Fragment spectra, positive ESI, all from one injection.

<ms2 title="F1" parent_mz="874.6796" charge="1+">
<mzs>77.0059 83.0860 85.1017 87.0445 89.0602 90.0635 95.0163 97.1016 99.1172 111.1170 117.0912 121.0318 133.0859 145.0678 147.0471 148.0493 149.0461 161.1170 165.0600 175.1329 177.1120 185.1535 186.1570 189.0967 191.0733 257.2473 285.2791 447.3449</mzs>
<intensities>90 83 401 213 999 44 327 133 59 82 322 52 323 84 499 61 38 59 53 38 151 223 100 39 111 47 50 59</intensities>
<label>"" "C6H11+" "C6H13+" "C4H7O2+" "C4H9O2+" "" "" "C7H13+" "C7H15+" "C8H15+" "C6H13O2+" "" "" "" "" "" "" "C8H17O3+" "" "" "" "C11H21O2+" "" "" "C14H9N+•" "C16H33O2+" "C18H37O2+" ""</label>
</ms2>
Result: Ion formula probably C45H96NO14+. This scan alone may not settle the call. It comes off at 374 s.

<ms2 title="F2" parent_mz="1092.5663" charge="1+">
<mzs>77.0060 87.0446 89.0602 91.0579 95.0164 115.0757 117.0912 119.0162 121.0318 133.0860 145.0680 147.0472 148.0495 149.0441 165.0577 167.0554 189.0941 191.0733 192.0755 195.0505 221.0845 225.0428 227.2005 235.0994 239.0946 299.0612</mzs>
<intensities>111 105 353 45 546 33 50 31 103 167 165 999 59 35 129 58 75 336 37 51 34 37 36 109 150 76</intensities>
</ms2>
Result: By mass alone: 89.0602 C4H9O2+, 87.0446 C4H7O2+. Commonly read as 89.0602 (polyethylene glycol unit), though other structures fit. Formula: undetermined. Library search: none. It comes off at 374 s.

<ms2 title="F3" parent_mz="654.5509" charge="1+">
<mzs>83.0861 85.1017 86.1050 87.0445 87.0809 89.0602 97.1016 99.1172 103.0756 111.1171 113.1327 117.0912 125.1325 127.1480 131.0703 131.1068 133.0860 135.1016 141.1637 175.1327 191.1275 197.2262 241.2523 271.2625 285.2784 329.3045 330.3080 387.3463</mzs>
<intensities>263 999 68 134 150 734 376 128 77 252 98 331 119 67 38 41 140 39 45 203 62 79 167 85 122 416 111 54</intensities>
<label>"C6H11+" "C6H13+" "" "C4H7O2+" "C5H11O+" "" "C7H13+" "C7H15+" "C5H11O2+" "C8H15+" "C8H17+" "C6H13O2+" "C9H17+" "C9H19+" "" "C7H15O2+" "" "" "C10H21+" "C9H19O3+" "C9H19O4+" "C14H29+" "C16H33O+" "C17H35O2+" "C18H37O2+" "C20H41O3+" "" ""</label>
</ms2>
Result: Ion C35H76NO9+, likely [M+NH4]+ of C35H72O9; structure open. It comes off at 375 s.
Ranked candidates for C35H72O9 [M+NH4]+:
CCCCCCCCCCCCCCOCCOCCOCCOC(C)COC(C)COC(C)COC(C)COC(C)CO (in silico), p=0.12
not listed, p=0.88

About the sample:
Source given for the study: environmental samples
Mass spectrometer: Q-Exactive
Preparation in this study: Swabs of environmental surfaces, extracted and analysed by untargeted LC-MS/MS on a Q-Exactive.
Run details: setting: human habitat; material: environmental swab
Dataset: MS Human Habitat Group 2
Keywords: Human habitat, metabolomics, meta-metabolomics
